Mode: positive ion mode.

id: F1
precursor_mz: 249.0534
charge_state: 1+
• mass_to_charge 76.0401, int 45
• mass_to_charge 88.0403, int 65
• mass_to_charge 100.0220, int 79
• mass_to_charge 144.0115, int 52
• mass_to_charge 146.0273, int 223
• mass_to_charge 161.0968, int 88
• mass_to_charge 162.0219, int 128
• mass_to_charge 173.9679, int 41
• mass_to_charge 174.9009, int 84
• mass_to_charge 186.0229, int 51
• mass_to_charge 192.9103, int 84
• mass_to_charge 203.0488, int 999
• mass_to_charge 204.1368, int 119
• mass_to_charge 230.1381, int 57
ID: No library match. Tentative formulas, best first: C8H13N2O5S+ (58% of fragment height). The first would be C8H12N2O5S as [M+H]+. Assuming C8H13N2O5S+: fragments: 203.0488 C7H11N2O3S+, 186.0229 C7H8NO3S+, 162.0219 C5H8NO3S+, 146.0273 C5H8NO2S+, 144.0115 C5H6NO2S+, 100.0220 C4H6NS+, 88.0403 C3H6NO2+, 76.0401 C2H6NO2+. Neutral losses: CH2O2 to 203.0488. RT 176 s. Energy setting: 30.

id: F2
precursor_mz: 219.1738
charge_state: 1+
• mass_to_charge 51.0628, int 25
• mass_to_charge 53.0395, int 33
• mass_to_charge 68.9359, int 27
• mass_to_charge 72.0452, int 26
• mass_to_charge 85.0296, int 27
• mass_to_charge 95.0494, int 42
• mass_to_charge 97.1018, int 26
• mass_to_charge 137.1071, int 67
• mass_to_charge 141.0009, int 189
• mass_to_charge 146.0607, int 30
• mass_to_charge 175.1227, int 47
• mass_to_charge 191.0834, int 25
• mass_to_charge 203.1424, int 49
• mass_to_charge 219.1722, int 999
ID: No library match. No confident formula. Fragments with one fitting formula: 97.1018 C7H13+, 95.0494 C6H7O+, 53.0395 C4H5+. RT 191 s. Energy setting: 30.

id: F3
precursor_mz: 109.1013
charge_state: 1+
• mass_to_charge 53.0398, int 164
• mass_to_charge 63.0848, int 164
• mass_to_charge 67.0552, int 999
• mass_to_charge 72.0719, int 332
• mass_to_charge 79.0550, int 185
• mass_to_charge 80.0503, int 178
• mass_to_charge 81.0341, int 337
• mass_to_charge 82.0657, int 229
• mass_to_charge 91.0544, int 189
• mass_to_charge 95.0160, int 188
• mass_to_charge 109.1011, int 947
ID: The ion is C8H13+. A better scan would help confirm this. RT 198 s. Energy setting: 30.

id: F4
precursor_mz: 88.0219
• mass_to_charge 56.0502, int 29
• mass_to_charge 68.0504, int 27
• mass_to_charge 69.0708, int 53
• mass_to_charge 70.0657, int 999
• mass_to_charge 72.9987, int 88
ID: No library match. No confident formula. RT 213 s. Energy setting: 30.

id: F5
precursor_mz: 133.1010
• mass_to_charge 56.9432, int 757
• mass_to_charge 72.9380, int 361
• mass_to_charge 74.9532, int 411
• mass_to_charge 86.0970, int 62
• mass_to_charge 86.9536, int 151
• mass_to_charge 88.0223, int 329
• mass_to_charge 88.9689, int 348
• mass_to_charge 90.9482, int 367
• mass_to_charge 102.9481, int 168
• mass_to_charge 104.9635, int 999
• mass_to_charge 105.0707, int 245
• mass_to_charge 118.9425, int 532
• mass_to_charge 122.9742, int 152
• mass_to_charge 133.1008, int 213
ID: Likely inorganic or metal-containing ion. RT 229 s. Energy setting: 30.

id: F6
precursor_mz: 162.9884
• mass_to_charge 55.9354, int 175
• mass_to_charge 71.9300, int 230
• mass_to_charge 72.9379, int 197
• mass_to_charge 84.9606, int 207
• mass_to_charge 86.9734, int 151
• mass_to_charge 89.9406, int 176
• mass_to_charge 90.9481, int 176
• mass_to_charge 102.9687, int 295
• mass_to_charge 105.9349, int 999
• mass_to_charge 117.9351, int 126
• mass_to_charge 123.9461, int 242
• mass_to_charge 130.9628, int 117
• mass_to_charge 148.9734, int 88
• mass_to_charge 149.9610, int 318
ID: Likely inorganic or metal-containing ion. RT 232 s. Energy setting: 30.

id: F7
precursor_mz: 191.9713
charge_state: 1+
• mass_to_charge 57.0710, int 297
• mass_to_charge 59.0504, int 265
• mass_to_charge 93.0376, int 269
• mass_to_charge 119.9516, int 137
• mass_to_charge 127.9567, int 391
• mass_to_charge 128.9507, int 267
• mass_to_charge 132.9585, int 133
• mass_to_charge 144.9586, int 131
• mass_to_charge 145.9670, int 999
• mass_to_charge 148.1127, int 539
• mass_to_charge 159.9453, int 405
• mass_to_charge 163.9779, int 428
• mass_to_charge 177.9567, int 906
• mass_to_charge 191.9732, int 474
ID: Likely inorganic or metal-containing ion. RT 245 s. Energy setting: 30.

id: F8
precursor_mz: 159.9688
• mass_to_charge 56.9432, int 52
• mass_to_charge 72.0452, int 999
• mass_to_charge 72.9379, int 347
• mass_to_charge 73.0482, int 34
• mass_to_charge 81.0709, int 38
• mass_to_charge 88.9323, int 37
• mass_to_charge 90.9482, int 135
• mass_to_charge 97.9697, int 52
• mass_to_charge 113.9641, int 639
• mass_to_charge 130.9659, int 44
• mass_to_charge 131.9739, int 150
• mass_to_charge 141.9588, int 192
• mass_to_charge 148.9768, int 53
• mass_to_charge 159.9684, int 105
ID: Likely inorganic or metal-containing ion. RT 249 s. Energy setting: 30.

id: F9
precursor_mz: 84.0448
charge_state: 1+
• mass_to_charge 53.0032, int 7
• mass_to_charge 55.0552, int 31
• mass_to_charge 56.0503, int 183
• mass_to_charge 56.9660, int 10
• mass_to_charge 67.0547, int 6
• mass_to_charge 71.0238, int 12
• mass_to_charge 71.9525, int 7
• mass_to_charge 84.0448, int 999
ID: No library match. No confident formula. Neutral losses: CO to 56.0503. Fragments with one fitting formula: 56.0503 C3H6N+. RT 254 s. Energy setting: 30.

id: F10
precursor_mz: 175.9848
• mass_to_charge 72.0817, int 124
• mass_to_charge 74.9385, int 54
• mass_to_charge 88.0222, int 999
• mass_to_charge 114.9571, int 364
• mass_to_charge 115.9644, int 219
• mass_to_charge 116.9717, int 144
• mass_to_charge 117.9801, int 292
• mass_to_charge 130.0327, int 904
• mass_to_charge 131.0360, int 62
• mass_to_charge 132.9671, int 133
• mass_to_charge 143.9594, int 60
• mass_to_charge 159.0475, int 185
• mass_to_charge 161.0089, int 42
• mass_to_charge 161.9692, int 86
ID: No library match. No confident formula. Neutral losses: C2H4O2 to 115.9644. RT 306 s. Energy setting: 30.

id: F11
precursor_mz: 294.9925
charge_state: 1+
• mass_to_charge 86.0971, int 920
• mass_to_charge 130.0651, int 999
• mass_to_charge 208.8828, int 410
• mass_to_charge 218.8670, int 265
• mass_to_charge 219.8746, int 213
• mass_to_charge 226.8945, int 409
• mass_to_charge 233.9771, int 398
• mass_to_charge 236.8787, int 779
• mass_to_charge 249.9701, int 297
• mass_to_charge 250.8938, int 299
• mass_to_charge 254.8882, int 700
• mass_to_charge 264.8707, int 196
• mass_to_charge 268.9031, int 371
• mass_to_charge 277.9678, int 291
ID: Likely inorganic or metal-containing ion. RT 315 s. Energy setting: 30.

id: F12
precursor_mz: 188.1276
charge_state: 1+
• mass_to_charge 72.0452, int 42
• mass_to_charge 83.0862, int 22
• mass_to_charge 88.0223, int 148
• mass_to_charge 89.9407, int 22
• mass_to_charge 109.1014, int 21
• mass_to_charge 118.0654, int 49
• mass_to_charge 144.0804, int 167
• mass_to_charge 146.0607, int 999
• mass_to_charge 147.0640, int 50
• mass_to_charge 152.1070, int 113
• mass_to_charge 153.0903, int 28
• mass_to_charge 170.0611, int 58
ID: Tentative composition C9H18NO3+. Some main peaks are unassigned, so the spectrum may be mixed. RT 318 s. Energy setting: 30.

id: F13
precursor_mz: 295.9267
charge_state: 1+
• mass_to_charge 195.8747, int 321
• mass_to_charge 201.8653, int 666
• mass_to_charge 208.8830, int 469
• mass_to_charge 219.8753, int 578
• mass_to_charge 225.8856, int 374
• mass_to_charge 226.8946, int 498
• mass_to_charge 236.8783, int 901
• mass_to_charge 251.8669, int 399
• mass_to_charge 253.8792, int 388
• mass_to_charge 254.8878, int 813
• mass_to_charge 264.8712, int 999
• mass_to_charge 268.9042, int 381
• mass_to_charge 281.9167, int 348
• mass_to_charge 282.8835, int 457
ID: Likely inorganic or metal-containing ion. RT 350 s. Energy setting: 30.

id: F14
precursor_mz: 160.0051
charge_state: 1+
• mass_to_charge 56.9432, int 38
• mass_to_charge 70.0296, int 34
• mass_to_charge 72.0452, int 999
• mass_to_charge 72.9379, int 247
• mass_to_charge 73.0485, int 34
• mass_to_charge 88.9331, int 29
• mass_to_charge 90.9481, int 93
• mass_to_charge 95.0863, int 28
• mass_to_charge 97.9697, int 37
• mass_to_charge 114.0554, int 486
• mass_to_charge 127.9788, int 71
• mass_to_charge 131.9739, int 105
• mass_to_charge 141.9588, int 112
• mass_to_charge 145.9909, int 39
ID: Likely inorganic or metal-containing ion. RT 353 s. Energy setting: 30.

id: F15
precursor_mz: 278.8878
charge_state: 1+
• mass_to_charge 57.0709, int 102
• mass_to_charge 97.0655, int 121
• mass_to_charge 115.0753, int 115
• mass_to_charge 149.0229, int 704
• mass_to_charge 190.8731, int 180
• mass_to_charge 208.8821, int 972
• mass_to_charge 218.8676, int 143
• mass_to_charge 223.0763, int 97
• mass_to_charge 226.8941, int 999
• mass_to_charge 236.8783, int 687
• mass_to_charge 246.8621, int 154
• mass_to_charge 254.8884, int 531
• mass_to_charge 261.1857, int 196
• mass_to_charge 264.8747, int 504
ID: Likely inorganic or metal-containing ion. RT 377 s. Energy setting: 30.

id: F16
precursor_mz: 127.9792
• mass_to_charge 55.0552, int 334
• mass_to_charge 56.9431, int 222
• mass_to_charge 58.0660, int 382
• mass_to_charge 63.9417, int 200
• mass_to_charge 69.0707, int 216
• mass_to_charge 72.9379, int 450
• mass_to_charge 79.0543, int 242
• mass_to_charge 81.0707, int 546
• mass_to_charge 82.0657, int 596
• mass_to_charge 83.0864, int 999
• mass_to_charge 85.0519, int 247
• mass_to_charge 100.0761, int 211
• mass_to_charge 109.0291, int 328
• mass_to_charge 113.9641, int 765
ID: Likely iron adduct ion: FeC3H6NO+. A better scan would help confirm this. RT 402 s. Energy setting: 30.

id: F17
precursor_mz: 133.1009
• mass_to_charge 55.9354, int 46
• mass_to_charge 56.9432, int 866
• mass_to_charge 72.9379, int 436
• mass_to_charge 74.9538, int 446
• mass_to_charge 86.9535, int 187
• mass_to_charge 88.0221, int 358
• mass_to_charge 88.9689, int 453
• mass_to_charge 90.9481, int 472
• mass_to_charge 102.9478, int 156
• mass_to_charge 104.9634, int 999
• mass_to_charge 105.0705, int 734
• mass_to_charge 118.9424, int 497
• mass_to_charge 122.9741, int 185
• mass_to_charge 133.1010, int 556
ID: Likely inorganic or metal-containing ion. The spectrum may be mixed. RT 406 s. Energy setting: 30.

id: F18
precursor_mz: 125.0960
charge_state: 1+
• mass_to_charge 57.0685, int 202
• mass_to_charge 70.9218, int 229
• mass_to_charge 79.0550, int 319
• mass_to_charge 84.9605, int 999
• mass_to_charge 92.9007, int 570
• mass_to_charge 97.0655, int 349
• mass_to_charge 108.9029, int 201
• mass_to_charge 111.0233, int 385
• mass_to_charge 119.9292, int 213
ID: Tentative composition C8H13O+. Possibly formed in the source. RT 407 s. Energy setting: 30.

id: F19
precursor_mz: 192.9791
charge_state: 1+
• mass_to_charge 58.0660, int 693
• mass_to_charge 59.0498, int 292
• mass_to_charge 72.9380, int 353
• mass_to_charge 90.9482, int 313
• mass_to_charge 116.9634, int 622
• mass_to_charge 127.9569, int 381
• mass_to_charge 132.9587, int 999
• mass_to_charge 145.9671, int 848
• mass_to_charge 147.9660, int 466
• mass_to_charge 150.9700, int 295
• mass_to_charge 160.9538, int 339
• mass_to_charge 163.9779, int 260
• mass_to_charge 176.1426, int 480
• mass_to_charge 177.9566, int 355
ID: Likely inorganic or metal-containing ion. RT 439 s. Energy setting: 30.

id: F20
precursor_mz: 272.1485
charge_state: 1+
• mass_to_charge 57.0709, int 154, label C4H9+
• mass_to_charge 58.0660, int 116
• mass_to_charge 95.0863, int 113, label C7H11+ (loss of C6H11NO5)
• mass_to_charge 109.0647, int 206, label C7H9O+ (loss of C6H13NO4)
• mass_to_charge 111.0443, int 983, label C6H7O2+ (loss of C7H15NO3)
• mass_to_charge 121.1011, int 173, label C9H13+ (loss of C4H9NO5)
• mass_to_charge 161.0968, int 173, label C11H13O+ (loss of C2H9NO4)
• mass_to_charge 167.1068, int 999, label C10H15O2+ (loss of C3H7NO3)
• mass_to_charge 209.1175, int 236, label C12H17O3+ (loss of CH5NO2)
• mass_to_charge 220.9055, int 109
• mass_to_charge 230.9049, int 170
• mass_to_charge 237.1140, int 139, label C13H17O4+ (loss of H2O + NH3)
• mass_to_charge 255.1238, int 215, label C13H19O5+ (loss of NH3)
• mass_to_charge 258.9028, int 135
ID: C13H22NO5+; most likely C13H18O5 as [M+NH4]+. No structure assigned. RT 443 s. Energy setting: 30.

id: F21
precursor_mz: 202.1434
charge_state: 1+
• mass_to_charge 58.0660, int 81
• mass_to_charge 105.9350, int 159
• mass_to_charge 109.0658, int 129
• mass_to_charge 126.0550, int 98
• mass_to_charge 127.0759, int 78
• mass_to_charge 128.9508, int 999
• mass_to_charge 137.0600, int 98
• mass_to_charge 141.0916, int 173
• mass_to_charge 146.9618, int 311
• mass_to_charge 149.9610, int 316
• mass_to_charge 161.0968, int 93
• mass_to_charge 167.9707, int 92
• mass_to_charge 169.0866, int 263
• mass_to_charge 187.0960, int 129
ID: C10H20NO3+; most likely C10H16O3 as [M+NH4]+. No structure assigned. Some main peaks are unassigned, so the spectrum may be mixed. RT 445 s. Energy setting: 30.

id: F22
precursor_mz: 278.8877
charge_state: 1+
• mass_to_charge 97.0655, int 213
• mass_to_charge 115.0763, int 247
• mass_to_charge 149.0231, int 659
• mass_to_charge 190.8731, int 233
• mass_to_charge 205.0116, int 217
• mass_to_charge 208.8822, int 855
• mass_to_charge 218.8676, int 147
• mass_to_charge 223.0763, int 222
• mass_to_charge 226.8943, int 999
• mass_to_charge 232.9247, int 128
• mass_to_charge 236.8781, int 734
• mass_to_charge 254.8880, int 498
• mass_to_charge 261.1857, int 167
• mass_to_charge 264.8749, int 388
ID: Likely inorganic or metal-containing ion. RT 451 s. Energy setting: 30.

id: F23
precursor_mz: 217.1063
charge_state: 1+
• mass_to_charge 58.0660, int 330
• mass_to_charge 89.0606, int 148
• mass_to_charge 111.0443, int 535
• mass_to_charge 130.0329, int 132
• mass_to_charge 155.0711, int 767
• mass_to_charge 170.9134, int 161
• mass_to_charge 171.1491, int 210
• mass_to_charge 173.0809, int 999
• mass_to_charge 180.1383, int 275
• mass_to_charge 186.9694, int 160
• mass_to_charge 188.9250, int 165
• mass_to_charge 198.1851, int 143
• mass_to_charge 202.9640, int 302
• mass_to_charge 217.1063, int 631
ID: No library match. No confident formula. Fragments with one fitting formula: 155.0711 C8H11O3+, 111.0443 C6H7O2+, 89.0606 C4H9O2+, 58.0660 C3H8N+. RT 472 s. Energy setting: 30.

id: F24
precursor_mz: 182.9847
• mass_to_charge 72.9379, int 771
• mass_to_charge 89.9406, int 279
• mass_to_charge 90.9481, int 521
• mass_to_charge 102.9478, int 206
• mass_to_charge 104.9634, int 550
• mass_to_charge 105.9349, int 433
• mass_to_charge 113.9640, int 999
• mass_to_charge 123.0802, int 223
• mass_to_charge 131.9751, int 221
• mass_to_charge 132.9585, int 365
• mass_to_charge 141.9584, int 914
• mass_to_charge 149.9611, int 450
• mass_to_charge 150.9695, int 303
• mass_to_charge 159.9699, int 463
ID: Likely inorganic or metal-containing ion. RT 476 s. Energy setting: 30.

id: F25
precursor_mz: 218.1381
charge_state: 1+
• mass_to_charge 57.0709, int 282, label C4H9+ (loss of C6H11NO4)
• mass_to_charge 58.0660, int 400
• mass_to_charge 70.0913, int 429
• mass_to_charge 111.0444, int 315, label C6H7O2+ (loss of C4H13NO2)
• mass_to_charge 137.0965, int 489, label C9H13O+ (loss of CH7NO3)
• mass_to_charge 141.0009, int 521
• mass_to_charge 151.0768, int 519, label C9H11O2+ (loss of CH9NO2)
• mass_to_charge 155.1076, int 971, label C9H15O2+ (loss of CH5NO2)
• mass_to_charge 159.1177, int 301
• mass_to_charge 165.0909, int 511, label C10H13O2+ (loss of 2 H2O + NH3)
• mass_to_charge 173.0812, int 644, label C8H13O4+ (loss of C2H7N)
• mass_to_charge 175.1227, int 545
• mass_to_charge 183.1018, int 723, label C10H15O3+ (loss of H2O + NH3)
• mass_to_charge 201.1117, int 999
ID: The ion is C10H20NO4+. RT 509 s. Energy setting: 30.

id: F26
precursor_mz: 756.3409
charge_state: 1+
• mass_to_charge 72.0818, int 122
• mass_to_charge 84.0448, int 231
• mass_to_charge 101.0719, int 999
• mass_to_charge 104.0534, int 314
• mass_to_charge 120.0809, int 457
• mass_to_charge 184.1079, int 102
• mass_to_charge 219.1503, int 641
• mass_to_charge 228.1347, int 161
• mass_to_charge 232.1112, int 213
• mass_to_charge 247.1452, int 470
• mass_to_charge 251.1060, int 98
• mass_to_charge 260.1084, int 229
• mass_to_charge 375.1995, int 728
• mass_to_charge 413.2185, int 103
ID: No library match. No confident formula. Fragments with one fitting formula: 120.0809 C8H10N+, 101.0719 C4H9N2O+, 84.0448 C4H6NO+. RT 517 s. Energy setting: 30.

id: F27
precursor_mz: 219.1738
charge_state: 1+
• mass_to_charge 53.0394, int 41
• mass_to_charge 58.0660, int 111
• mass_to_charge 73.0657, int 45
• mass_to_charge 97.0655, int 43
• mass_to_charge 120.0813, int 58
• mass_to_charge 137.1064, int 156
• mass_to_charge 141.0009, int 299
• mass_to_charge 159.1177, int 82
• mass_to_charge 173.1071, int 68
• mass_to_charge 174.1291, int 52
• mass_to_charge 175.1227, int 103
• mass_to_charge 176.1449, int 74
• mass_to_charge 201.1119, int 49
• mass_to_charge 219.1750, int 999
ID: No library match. No confident formula. Fragments with one fitting formula: 174.1291 C12H16N+, 159.1177 C12H15+, 97.0655 C6H9O+, 73.0657 C4H9O+, 53.0394 C4H5+. RT 519 s. Energy setting: 30.

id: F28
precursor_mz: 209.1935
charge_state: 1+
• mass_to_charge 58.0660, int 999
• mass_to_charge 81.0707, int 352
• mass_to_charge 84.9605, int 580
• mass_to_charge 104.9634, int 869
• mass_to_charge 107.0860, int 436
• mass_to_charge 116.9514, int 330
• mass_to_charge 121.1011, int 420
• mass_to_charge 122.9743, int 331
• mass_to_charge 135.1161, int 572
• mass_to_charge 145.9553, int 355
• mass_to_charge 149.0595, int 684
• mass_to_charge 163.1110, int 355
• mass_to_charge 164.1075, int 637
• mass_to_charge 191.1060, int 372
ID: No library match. No confident formula. RT 534 s. Energy setting: 30.

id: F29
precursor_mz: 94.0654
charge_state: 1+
• mass_to_charge 53.0394, int 51, label C4H5+ (loss of C2H3N)
• mass_to_charge 61.0293, int 53
• mass_to_charge 67.0552, int 63, label C5H7+ (loss of HCN)
• mass_to_charge 91.0544, int 31
• mass_to_charge 94.0657, int 999, label C6H8N+ (precursor)
ID: Tentative composition C6H8N+. A better scan would help confirm this. RT 536 s. Energy setting: 30.

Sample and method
Species: Homo sapiens
Mass spectrometer: Agilent 6545 QTOF
Material: breast cancer cells
Strain: MDA-MB-231
Genotype: KDM2B knockdown (shKDM2B)
Extract: 80% methanol
Sample: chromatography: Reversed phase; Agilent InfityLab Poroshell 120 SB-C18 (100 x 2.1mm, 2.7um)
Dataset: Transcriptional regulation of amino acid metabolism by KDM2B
